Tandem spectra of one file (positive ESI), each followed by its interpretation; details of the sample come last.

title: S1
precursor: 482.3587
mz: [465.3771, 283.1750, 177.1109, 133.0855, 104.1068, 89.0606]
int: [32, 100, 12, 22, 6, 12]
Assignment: Ion formula probably C24H53NO6P+. RT = 116 s

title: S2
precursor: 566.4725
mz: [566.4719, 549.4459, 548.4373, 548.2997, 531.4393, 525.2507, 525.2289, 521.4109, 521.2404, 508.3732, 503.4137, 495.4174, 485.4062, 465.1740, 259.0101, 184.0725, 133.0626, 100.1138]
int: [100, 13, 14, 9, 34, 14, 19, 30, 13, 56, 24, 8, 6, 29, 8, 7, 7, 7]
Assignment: Precursor loses NH3 to 549.4459, H2O + NH3 to 531.4393. RT = 117 s

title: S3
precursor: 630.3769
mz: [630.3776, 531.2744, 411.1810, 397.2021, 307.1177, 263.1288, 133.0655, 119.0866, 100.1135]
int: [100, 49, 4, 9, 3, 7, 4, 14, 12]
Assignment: By mass alone: 119.0866 C9H11+. Tentative formulas, best first: C32H57NO9P+ 0.16; C39H52NO6+ 0.10. RT = 120 s

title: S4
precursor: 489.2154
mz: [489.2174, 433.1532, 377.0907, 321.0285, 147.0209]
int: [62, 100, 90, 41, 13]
annotation: ["C23H39O7P2+ precursor", "C19H31O7P2+", "C15H23O7P2+", "C11H15O7P2+", "C5H8O3P+"]
Assignment: Ion formula probably C23H39O7P2+. This ion alone may not settle the call. (p = 0.80). RT = 124 s

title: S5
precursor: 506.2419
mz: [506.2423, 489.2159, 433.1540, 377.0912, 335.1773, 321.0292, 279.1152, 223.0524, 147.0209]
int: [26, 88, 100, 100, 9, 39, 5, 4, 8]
annotation: ["C23H42NO7P2+ precursor", "C23H39O7P2+", "C19H31O7P2+", "C15H23O7P2+", "C19H28O3P+", "C11H15O7P2+", "C15H20O3P+", "C11H12O3P+", "C5H8O3P+"]
Assignment: Ion C23H42NO7P2+, likely [M+NH4]+ of C23H38O7P2; structure open. (p = 0.81). RT = 124 s.
Chance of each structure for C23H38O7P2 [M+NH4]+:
- CC(C)(C)c1cc(C(C)(C)C)c(OP2OCC3(CO2)COP(=O)(O)OC3)c(C(C)(C)C)c1 (in silico) (0.18)
- other (0.82)

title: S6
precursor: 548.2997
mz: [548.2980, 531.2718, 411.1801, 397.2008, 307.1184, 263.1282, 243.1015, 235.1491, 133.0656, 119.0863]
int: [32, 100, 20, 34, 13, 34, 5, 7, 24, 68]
annotation: ["C33H42NO6+ precursor", "C33H39O6+", "C24H27O6+", "C24H29O5+", "C16H19O6+", "C15H19O4+", "C15H15O3+", "C18H19+", "C9H9O+", "C9H11+"]
Assignment: Ion C33H42NO6+, likely [M+NH4]+ of C33H38O6; structure open. (p = 0.89). RT = 124 s

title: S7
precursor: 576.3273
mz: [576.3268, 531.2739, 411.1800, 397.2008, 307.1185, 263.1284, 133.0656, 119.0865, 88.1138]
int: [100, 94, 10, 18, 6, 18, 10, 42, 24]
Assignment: By mass alone: 119.0865 C9H11+. Tentative formulas, best first: C28H51NO9P+ 0.27. RT = 125 s

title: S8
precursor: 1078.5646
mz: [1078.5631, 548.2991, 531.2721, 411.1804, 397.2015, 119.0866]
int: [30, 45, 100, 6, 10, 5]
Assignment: Ion formula probably C66H80NO12+. This ion alone may not settle the call. Some main peaks are unassigned, so the spectrum may be mixed. RT = 126 s

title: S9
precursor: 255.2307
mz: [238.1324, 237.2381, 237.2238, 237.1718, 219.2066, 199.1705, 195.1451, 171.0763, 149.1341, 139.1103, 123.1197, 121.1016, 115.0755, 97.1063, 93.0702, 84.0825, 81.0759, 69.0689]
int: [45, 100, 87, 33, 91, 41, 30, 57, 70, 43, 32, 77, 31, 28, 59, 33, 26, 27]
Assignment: By mass alone: 69.0689 C5H9+. RT = 126 s

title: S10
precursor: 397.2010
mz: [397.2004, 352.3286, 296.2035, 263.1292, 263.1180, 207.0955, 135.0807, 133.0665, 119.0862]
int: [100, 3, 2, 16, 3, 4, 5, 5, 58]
annotation: ["C24H29O5+ precursor", null, null, "C15H19O4+", null, null, "C9H11O+", null, "C9H11+"]
Assignment: Ion formula C24H29O5+; adduct and structure open. (p = 0.94). RT = 126 s.
Chance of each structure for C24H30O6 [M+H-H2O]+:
- Dimethyldibenzylidene sorbitol, Cc1ccc(C2OC3COC(c4ccc(C)c(C)c4)OC3C(C(O)CO)O2)cc1C (0.21)
- Cc1ccc(C)c(C2OC3COC(c4cc(C)ccc4C)OC3C(C(O)CO)O2)c1 (0.04)
- other (0.75)

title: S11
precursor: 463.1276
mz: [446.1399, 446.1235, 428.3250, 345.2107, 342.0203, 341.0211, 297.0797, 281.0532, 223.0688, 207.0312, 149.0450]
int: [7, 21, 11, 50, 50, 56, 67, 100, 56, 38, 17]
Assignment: Likely siloxane background ion. (p = 0.95). RT = 127 s

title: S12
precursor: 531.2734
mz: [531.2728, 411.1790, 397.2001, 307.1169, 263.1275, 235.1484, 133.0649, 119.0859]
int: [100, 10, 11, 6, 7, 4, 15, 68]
annotation: ["C33H39O6+ precursor", "C24H27O6+", "C24H29O5+", "C16H19O6+", "C15H19O4+", "C18H19+", "C9H9O+", "C9H11+"]
Assignment: Ion formula probably C33H39O6+. This ion alone may not settle the call. (p = 0.87). RT = 127 s

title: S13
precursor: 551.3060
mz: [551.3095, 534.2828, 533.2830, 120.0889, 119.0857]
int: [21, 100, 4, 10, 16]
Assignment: Precursor loses NH3 to 534.2828. By mass alone: 119.0857 C9H11+. Tentative formulas, best first: C28H47N4O3S2+ 0.14; C30H44N2NaO6+ 0.09. RT = 127 s

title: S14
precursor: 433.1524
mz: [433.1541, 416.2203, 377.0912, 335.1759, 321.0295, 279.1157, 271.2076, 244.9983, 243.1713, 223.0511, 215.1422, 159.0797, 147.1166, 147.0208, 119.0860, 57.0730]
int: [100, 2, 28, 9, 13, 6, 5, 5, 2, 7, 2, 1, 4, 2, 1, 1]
annotation: ["C24H27NaO4P+ precursor", null, "C20H19NaO4P+", null, "C16H11NaO4P+", null, null, "C10H7NaO4P+", null, null, null, "C11H11O+", "C11H15+", null, "C9H11+", null]
Assignment: Ion formula probably C24H27NaO4P+. This ion alone may not settle the call. (p = 0.61). RT = 129 s

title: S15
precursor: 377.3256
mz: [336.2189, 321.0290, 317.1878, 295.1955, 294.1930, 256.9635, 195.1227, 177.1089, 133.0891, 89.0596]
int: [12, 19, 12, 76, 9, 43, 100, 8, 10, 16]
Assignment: Ion C21H45O5+, likely [M+H]+ of C21H44O5; structure open. RT = 132 s

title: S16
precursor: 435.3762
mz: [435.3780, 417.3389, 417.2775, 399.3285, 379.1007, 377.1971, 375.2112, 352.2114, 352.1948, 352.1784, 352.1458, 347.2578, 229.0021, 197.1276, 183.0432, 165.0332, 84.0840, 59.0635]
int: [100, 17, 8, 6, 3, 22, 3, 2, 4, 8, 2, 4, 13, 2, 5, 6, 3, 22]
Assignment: Ion formula probably C23H51N2O5+. This ion alone may not settle the call. RT = 132 s

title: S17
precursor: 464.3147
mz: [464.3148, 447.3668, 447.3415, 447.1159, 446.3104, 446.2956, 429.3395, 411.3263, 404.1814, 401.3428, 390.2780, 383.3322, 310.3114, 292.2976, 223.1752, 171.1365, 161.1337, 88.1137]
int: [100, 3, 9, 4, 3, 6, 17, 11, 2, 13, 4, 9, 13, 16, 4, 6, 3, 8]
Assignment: Ion formula C23H47NO6P+; adduct and structure open. This scan alone may not settle the call. RT = 132 s

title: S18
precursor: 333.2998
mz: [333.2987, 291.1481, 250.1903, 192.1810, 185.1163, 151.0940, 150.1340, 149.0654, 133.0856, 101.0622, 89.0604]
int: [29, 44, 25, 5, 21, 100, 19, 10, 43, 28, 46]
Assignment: Ion formula probably C19H41O4+. RT = 134 s

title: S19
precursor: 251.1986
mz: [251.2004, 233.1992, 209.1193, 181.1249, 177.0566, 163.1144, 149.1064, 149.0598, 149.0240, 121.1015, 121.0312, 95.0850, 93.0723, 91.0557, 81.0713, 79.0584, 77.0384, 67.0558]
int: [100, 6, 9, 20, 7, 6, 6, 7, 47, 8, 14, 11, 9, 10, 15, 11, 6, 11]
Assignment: Ion formula probably C16H27O2+. This scan alone may not settle the call. RT = 136 s

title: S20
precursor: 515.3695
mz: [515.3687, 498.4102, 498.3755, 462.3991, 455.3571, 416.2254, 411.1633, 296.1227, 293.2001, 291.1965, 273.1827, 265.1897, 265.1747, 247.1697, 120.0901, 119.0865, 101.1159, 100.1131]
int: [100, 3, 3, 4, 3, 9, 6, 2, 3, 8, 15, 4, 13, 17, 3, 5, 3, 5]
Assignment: Ion formula probably C30H52NaO5+. This scan alone may not settle the call. RT = 137 s

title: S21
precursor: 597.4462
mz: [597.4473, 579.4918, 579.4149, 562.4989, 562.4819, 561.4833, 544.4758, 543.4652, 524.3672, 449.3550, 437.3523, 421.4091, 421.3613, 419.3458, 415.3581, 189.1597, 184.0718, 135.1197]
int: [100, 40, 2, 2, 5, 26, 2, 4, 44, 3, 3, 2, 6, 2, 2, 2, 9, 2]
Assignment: Ion formula probably C36H62NaO5+. This ion alone may not settle the call. RT = 138 s

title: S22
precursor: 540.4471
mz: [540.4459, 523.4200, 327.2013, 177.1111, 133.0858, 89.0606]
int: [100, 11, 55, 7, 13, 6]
annotation: ["C28H62NO8+ precursor", "C28H59O8+", "C14H31O8+", null, null, null]
Assignment: Ion C28H62NO8+, likely [M+NH4]+ of C28H58O8; structure open. (p = 0.87). RT = 139 s.
Chance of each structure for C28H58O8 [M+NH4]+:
- CCCCCCCCCCCCCCOCCOCCOCCOCCOCCOCCOCCO (0.26)
- CCCCCCCCCCCCC(C)OCCOCCOCCOCCOCCOCCOCCO (in silico) (0.06)
- other (0.68)

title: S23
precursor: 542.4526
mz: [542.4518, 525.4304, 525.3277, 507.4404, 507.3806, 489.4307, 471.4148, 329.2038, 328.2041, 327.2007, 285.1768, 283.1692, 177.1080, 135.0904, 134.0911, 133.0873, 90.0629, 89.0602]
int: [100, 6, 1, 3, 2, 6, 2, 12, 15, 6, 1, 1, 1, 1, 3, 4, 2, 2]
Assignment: Ion formula probably C28H62NO8+. The selected precursor is its M+2 isotope peak. RT = 139 s

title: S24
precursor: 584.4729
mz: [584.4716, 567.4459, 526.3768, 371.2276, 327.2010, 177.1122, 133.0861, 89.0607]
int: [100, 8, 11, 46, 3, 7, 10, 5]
annotation: ["C30H66NO9+ precursor", "C30H63O9+", null, "C16H35O9+", "C14H31O8+", "C8H17O4+", "C6H13O3+", "C4H9O2+"]
Assignment: Tentatively CCCCCCCCCCCCCCOCCOCCOCCOCCOCCOCCOCCOCCO or a related isomer (C30H62O9, [M+NH4]+). Class: Organooxygen compounds. (p = 0.51). RT = 140 s.
Chance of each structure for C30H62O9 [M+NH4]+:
- CCCCCCCCCCCCCCOCCOCCOCCOCCOCCOCCOCCOCCO (0.39)
- CCCCCCCCCCCCC(C)OCCOCCOCCOCCOCCOCCOCCOCCO (in silico) (0.05)
- other (0.56)

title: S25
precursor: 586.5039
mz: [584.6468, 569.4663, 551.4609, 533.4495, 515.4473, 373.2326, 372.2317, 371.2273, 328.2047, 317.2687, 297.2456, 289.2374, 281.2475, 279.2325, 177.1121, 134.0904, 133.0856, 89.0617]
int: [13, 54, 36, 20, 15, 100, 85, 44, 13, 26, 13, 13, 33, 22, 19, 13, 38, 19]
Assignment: Ion formula C34H68NO6+; adduct and structure open. This scan alone may not settle the call. RT = 140 s

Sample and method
Organism or sample type: Homo sapiens
This injection: material: plasma; clinical group: scleroderma, low risk of PAH; treatment: rest; method: reversed-phase LC-MS, positive mode, QTOF
Project: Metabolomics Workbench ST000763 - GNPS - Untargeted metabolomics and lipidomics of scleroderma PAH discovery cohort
